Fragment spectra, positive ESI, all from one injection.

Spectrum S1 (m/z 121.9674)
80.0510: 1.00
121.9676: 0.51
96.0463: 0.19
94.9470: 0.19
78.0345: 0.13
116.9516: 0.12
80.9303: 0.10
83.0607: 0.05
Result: Likely inorganic or metal-containing ion. This scan alone may not settle the call. Retention 4.9 min.

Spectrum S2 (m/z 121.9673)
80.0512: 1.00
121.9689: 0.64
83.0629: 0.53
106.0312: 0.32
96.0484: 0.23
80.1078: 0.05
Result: Likely inorganic or metal-containing ion. This scan alone may not settle the call. Retention 5.6 min.

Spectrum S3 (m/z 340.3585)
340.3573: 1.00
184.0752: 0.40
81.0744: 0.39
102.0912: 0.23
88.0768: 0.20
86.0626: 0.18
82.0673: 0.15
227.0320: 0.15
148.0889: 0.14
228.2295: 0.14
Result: By mass alone: 88.0768 C4H10NO+, 82.0673 C5H8N+. Formula: undetermined. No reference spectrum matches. Retention 4.8 min.

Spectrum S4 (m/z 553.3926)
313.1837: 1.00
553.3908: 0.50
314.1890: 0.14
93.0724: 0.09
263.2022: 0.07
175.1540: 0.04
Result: Tentative composition C30H58NaO5S+. This scan alone may not settle the call. Retention 5.0 min.
Structure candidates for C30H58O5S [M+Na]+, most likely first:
- Didodecyl 3,3'-sulphinylbispropionate, CCCCCCCCCCCCOC(=O)CC[S+]([O-])CCC(=O)OCCCCCCCCCCCC, p=0.24
- not listed, p=0.76
Annotated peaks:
- 175.1540: C10H23S+
- 313.1837: C15H30NaO3S+
- 553.3908: C30H58NaO5S+ (precursor)

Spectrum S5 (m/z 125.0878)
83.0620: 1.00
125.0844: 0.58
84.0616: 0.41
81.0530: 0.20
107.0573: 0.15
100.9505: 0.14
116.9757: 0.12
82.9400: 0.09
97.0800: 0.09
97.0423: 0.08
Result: Formula: undetermined. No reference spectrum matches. Retention 5.5 min.

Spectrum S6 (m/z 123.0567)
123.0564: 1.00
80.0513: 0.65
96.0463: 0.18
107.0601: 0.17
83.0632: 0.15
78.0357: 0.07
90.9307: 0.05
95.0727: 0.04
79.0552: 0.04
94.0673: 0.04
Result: Neutral losses: HCN to 96.0463, HNCO to 80.0513, CH3NO to 78.0357. By mass alone: 96.0463 C5H6NO+, 80.0513 C5H6N+, 79.0552 C6H7+, 78.0357 C5H4N+. Formula: undetermined. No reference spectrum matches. Retention 5.6 min.

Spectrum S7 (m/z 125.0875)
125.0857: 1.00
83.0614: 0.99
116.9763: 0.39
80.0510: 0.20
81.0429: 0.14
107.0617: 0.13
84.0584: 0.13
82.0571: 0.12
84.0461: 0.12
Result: Formula: undetermined. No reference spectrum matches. Retention 5.6 min.

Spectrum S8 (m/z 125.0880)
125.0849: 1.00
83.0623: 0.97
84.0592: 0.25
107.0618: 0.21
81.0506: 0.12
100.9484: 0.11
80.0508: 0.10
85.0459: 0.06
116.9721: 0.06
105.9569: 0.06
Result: Formula: undetermined. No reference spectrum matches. Retention 5.3 min.

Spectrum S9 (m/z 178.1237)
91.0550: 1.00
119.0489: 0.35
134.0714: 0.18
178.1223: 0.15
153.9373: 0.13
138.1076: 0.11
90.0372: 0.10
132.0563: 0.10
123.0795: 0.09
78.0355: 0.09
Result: Tentative composition C11H16NO+. Retention 5.6 min.
Annotated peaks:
- 78.0355: C5H4N+
- 91.0550: C7H7+

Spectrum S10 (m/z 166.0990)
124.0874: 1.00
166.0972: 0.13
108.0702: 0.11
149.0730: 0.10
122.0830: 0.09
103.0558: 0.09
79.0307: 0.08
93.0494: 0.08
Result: Neutral losses: NH3 to 149.0730. Formula candidates: C8H12N3O+, score 0.74. If right, neutral C8H11N3O, [M+H]+. If C8H12N3O+: peaks explained: 149.0730 C8H9N2O+, 124.0874 C6H10N3+, 79.0307 C4H3N2+. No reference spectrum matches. Retention 5.4 min.

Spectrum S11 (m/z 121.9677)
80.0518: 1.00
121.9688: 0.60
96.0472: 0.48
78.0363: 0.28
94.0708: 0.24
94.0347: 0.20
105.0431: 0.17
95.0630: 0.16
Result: Likely inorganic or metal-containing ion. This scan alone may not settle the call. Retention 5.6 min.

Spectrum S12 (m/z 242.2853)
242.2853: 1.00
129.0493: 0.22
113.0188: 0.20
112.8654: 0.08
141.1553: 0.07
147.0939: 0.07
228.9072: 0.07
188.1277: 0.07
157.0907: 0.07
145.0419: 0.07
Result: Tentative composition C16H36N+. This scan alone may not settle the call. Retention 5.6 min.

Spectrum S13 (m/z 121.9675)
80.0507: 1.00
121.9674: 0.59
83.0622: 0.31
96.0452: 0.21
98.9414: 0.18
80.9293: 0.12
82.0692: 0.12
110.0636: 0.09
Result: Formula: undetermined. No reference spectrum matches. Retention 5.5 min.

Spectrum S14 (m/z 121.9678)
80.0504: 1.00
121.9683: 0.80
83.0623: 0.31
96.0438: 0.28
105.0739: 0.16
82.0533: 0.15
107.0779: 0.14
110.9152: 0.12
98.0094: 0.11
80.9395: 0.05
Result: Likely inorganic or metal-containing ion. This scan alone may not settle the call. Retention 5.7 min.

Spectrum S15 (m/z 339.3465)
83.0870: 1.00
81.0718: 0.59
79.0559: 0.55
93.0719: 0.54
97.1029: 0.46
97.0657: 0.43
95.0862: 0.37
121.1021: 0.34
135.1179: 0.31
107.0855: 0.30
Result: Tentatively the lipid FA 22:1 amide (C22H43NO, [M+H]+). What was isolated is the M+1 isotope of that ion. Retention 4.6 min.

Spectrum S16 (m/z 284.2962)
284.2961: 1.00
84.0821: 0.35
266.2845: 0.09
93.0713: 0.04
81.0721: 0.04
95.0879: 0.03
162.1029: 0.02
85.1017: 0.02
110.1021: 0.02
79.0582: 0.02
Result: Likely formula C18H37NO ([M+H]+, ion C18H38NO+). Retention 4.6 min.
Annotated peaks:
- 81.0721: C6H9+
- 84.0821: C5H10N+
- 85.1017: C6H13+
- 93.0713: C7H9+
- 284.2961: C18H38NO+ (precursor)

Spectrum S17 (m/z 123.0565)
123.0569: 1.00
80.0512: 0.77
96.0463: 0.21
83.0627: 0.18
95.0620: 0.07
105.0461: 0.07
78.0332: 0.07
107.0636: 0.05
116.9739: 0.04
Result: [M+H]+ of C6H6N2O, probably Nicotinamide, NC(=O)c1cccnc1. Class: Pyridines and derivatives. This scan alone may not settle the call. Retention 5.0 min.
Structure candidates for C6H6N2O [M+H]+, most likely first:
- Nicotinamide, NC(=O)c1cccnc1, p=0.78
- not listed, p=0.22
Annotated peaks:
- 80.0512: C5H6N+
- 95.0620: C5H7N2+
- 96.0463: C5H6NO+
- 105.0461: C6H5N2+
- 123.0569: C6H7N2O+ (precursor)

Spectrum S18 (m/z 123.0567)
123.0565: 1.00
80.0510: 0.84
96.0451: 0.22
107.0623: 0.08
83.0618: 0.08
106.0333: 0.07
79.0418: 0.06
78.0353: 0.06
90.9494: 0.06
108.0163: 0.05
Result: [M+H]+ of C6H6N2O; probably Nicotinamide, NC(=O)c1cccnc1 or a near isomer. Class: Pyridines and derivatives. Retention 5.0 min.
Structure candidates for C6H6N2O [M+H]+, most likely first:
- Nicotinamide, NC(=O)c1cccnc1, p=0.44
- not listed, p=0.56
Annotated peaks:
- 78.0353: C5H4N+
- 80.0510: C5H6N+
- 96.0451: C5H6NO+
- 123.0565: C6H7N2O+ (precursor)

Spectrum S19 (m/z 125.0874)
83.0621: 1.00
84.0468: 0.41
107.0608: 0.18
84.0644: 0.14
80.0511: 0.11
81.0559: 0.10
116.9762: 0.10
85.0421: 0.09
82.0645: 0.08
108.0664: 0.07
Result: Formula: undetermined. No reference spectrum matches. Retention 5.6 min.

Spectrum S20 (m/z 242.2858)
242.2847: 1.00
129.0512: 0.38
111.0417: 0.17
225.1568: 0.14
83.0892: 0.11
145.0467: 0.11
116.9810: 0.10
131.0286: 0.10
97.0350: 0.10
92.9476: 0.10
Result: Tentative composition C16H36N+. This scan alone may not settle the call. Retention 5.0 min.

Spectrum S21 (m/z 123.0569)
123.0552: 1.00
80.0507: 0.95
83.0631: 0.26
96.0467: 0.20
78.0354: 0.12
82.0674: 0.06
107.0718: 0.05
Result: Neutral losses: HCN to 96.0467, HNCO to 80.0507, CH3NO to 78.0354. By mass alone: 96.0467 C5H6NO+, 80.0507 C5H6N+, 78.0354 C5H4N+. Formula: undetermined. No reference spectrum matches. Retention 5.6 min.

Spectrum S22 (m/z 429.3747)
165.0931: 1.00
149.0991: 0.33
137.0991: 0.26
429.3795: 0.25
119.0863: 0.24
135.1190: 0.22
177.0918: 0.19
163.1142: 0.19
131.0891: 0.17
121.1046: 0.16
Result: Tentative composition C29H49O2+. Retention 5.1 min.
Annotated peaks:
- 119.0863: C9H11+
- 135.1190: C10H15+
- 163.1142: C11H15O+
- 165.0931: C10H13O2+
- 177.0918: C11H13O2+
- 429.3795: C29H49O2+ (precursor)

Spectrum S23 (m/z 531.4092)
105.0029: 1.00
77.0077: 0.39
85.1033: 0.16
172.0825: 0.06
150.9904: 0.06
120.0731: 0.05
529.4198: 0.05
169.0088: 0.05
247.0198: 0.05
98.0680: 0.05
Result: Tentative composition C30H59O5S+. Retention 5.0 min.
Structure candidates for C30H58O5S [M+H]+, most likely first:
- Didodecyl 3,3'-sulphinylbispropionate, CCCCCCCCCCCCOC(=O)CC[S+]([O-])CCC(=O)OCCCCCCCCCCCC, p=0.39
- CCCCCCCCCCCCOC(=O)CCSCC(O)C(=O)OCCCCCCCCCCCC, p=0.04
- not listed, p=0.57
Annotated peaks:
- 77.0077: C2H5OS+
- 85.1033: C6H13+
- 105.0029: C3H5O2S+

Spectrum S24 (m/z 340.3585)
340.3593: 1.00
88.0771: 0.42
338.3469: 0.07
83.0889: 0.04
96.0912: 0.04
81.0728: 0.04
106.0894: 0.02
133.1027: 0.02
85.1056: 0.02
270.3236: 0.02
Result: Likely formula C22H45NO ([M+H]+, ion C22H46NO+). This scan alone may not settle the call. Retention 4.7 min.
Structure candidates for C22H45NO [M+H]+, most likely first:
- N-octadecylbutanamide, CCCCCCCCCCCCCCCCCCNC(=O)CCC, p=0.10
- 4-octadecylmorpholine, CCCCCCCCCCCCCCCCCCN1CCOCC1, p=0.05
- 2-methyl-N-octadecylpropanamide, CCCCCCCCCCCCCCCCCCNC(=O)C(C)C, p=0.03
- not listed, p=0.82
Annotated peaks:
- 88.0771: C4H10NO+
- 340.3593: C22H46NO+ (precursor)

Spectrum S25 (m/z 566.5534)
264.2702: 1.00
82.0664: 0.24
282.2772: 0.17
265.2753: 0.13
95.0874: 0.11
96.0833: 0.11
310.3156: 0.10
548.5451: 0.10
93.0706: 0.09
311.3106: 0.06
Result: Likely the lipid Cer 36:1;O2 (C36H71NO3, [M+H]+). Retention 5.6 min.
Annotated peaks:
- 82.0664: C5H8N+
- 93.0706: C7H9+
- 95.0874: C7H11+
- 264.2702: C18H34N+
- 310.3156: C20H40NO+
- 548.5451: C36H70NO2+

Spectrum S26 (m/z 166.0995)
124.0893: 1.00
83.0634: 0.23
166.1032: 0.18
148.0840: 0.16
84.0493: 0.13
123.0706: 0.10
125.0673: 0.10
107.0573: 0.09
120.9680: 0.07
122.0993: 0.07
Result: Neutral losses: C2H2O to 124.0893. Formula: undetermined. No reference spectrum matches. Retention 5.4 min.

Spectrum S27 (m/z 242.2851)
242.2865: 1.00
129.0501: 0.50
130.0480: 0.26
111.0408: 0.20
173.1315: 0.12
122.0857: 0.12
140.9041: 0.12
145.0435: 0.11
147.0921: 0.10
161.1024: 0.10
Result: Tentative composition C16H36N+. Some main peaks are unassigned, so the spectrum may be mixed. Retention 5.6 min.

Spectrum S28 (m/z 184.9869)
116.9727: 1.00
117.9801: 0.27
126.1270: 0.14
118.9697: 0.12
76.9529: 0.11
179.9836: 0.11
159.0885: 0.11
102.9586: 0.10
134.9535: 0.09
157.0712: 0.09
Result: Likely inorganic or metal-containing ion. This scan alone may not settle the call. Retention 5.3 min.

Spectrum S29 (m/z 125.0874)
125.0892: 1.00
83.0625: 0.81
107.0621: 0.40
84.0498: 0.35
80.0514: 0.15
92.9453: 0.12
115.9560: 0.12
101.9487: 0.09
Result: Formula: undetermined. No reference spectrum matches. Retention 5.7 min.

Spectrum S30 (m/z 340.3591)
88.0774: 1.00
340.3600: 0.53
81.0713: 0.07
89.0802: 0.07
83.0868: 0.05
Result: Likely formula C22H45NO ([M+H]+, ion C22H46NO+). This scan alone may not settle the call. Retention 4.7 min.
Structure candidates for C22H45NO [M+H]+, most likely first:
- 4-octadecylmorpholine, CCCCCCCCCCCCCCCCCCN1CCOCC1, p=0.13
- not listed, p=0.87
Annotated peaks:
- 81.0713: C6H9+
- 83.0868: C6H11+
- 88.0774: C4H10NO+
- 340.3600: C22H46NO+ (precursor)

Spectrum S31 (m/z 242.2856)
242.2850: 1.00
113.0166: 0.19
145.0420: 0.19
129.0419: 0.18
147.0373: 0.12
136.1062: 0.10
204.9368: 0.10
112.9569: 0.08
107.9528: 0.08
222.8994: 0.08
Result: Tentative composition C16H36N+. This scan alone may not settle the call. Retention 5.1 min.

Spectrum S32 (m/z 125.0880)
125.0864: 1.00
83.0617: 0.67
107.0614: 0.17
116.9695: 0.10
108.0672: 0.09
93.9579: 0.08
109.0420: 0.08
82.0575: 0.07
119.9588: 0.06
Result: Formula: undetermined. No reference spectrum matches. Retention 5.7 min.

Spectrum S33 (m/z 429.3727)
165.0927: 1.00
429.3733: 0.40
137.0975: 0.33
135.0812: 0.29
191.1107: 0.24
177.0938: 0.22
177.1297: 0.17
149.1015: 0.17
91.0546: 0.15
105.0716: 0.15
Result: Tentative composition C29H49O2+. Class: Prenol lipids. Retention 5.1 min.
Structure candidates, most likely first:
- C=C(C)CCCC(C)CCCC(C)CCCC1(C)CCc2c(C)c(O)c(C)c(C)c2O1 as [M+H]+, p=0.30
- Tocopherylquinone, CC1=C(C)C(=O)C(CCC(C)(O)CCCC(C)CCCC(C)CCCC(C)C)=C(C)C1=O as [M+H-H2O]+, p=0.09
- Cc1c(C)c2c(c(C)c1O)CCC(C)(CCCC(C)CCCC(C)CCCC(C)(C)O)O2 as [M+H-H2O]+, p=0.05
- not listed, p=0.56
Annotated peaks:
- 91.0546: C7H7+
- 105.0716: C8H9+
- 135.0812: C9H11O+
- 137.0975: C9H13O+
- 165.0927: C10H13O2+
- 177.0938: C11H13O2+
- 177.1297: C12H17O+
- 429.3733: C29H49O2+ (precursor)

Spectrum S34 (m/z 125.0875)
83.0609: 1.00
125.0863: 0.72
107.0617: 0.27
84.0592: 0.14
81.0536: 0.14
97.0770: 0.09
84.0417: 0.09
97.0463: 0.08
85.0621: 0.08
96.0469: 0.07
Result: Formula: undetermined. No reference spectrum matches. Retention 5.5 min.

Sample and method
Sample origin: Mus musculus
Mass spectrometer: maXis
Health: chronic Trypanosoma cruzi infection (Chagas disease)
Material: heart tissue
Title: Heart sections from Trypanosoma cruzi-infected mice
Keywords: Trypanosoma cruzi, Chagas disease, heart sections, cell culture, parasite, acute
